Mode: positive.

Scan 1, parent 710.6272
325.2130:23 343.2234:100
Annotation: Composition C43H84NO6+; not identified further. This scan alone may not settle the call. Retention time: 1515 s.

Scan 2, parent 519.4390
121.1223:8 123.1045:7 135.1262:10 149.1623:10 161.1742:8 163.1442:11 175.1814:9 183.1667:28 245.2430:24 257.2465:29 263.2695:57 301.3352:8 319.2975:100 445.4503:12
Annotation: Best ion formula, uncertain: C33H59O4+. Retention time: 1522 s.

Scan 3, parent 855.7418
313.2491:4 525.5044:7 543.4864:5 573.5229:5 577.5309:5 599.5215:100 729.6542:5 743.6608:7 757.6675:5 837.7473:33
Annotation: Best ion formula, uncertain: C55H99O6+. Retention time: 1526 s.
Peak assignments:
  757.6675 C49H89O5+ (C6H10O lost)
  599.5215 C36H71O6+
  577.5309 C41H69O+
  573.5229 C38H69O3+

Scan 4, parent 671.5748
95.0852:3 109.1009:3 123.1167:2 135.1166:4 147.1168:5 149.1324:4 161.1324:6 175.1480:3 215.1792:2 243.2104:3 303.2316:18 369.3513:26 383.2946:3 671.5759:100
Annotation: Tentatively the lipid CE 20:5 (C47H74O2, [M+H]+). Estimated probability 0.56. Retention time: 1525 s.
Peak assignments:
  671.5759 precursor
  383.2946 C26H39O2+
  369.3513 C27H45+
  303.2316 C20H31O2+
  243.2104 C18H27+
  215.1792 C16H23+
  175.1480 C13H19+
  161.1324 C12H17+
  149.1324 C11H17+
  147.1168 C11H15+
  135.1166 C10H15+
  123.1167 C9H15+
  109.1009 C8H13+
  95.0852 C7H11+

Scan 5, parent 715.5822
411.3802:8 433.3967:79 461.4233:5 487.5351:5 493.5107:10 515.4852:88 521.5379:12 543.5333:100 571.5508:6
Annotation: Composition C43H80NaO6+; not identified further. This scan alone may not settle the call. Retention time: 1518 s.

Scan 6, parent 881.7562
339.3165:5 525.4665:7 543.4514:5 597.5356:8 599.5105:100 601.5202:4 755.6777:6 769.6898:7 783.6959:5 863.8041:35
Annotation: Best ion formula, uncertain: C57H101O6+. Some main peaks are unassigned, so the spectrum may be mixed. Retention time: 1528 s.

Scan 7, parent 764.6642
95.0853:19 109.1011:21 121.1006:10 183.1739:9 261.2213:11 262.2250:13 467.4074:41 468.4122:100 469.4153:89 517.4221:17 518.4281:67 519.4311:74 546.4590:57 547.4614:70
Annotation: Best ion formula, uncertain: C47H88NO6+. What was isolated is the M+2 isotope of that ion. Retention time: 1536 s.

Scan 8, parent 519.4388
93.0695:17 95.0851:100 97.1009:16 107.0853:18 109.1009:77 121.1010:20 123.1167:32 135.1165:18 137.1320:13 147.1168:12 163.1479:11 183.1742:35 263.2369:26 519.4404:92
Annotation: Likely formula C33H60O5 ([M+H-H2O]+, ion C33H59O4+). Estimated probability 0.87. Retention time: 1534 s.
Peak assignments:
  519.4404 precursor
  263.2369 C18H31O+
  183.1742 C12H23O+
  163.1479 C12H19+
  147.1168 C11H15+
  137.1320 C10H17+
  135.1165 C10H15+
  123.1167 C9H15+
  121.1010 C9H13+
  109.1009 C8H13+
  107.0853 C8H11+
  97.1009 C7H13+
  95.0851 C7H11+
  93.0695 C7H9+

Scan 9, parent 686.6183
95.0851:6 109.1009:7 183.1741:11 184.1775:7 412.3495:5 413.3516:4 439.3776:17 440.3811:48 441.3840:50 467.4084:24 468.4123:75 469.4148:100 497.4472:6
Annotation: Best ion formula, uncertain: C41H82NO6+. What was isolated is the M+2 isotope of that ion. Retention time: 1514 s.

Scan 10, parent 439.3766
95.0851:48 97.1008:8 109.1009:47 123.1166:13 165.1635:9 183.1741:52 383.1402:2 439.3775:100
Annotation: Best ion formula, uncertain: C27H51O4+. Estimated probability 0.80. Retention time: 1524 s.
Peak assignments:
  439.3775 precursor
  183.1741 C12H23O+
  165.1635 C12H21+
  123.1166 C9H15+
  109.1009 C8H13+
  97.1008 C7H13+
  95.0851 C7H11+

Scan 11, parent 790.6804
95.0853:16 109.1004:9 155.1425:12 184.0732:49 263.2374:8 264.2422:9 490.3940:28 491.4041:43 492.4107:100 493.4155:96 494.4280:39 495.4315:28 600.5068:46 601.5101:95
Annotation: Fragments with one fitting formula: 155.1425 C10H19O+, 109.1004 C8H13+, 95.0853 C7H11+. No confident formula. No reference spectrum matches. Retention time: 1537 s.

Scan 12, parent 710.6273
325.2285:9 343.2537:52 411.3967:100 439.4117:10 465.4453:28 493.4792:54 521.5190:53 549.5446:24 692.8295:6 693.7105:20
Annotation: Composition C43H84NO6+; not identified further. This scan alone may not settle the call. Retention time: 1525 s.

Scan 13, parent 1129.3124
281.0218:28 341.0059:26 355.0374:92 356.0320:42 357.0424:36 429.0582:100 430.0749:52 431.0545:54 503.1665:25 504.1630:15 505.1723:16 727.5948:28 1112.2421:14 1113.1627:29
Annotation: Reads as siloxane background ion. This scan alone may not settle the call. Estimated probability 0.93. Retention time: 1533 s.

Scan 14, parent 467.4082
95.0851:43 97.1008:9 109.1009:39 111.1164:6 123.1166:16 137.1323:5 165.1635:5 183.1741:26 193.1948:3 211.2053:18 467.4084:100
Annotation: Best ion formula, uncertain: C29H55O4+. Estimated probability 0.66. Retention time: 1512 s.
Peak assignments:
  467.4084 precursor
  211.2053 C14H27O+
  193.1948 C14H25+
  183.1741 C12H23O+
  165.1635 C12H21+
  137.1323 C10H17+
  123.1166 C9H15+
  111.1164 C8H15+
  109.1009 C8H13+
  97.1008 C7H13+
  95.0851 C7H11+

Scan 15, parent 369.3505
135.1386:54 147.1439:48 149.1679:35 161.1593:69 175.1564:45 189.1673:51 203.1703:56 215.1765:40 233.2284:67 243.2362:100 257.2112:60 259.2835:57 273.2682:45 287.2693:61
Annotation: Composition C27H45+; not identified further. This scan alone may not settle the call. Some main peaks are unassigned, so the spectrum may be mixed. Retention time: 1517 s.

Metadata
Species: Homo sapiens
Mass spectrometer: LTQ Velos ETD
Sample metadata: material: blood plasma; clinical group: reference population, no known metabolic disease; method: LC-MS/MS lipidomics positive mode
Data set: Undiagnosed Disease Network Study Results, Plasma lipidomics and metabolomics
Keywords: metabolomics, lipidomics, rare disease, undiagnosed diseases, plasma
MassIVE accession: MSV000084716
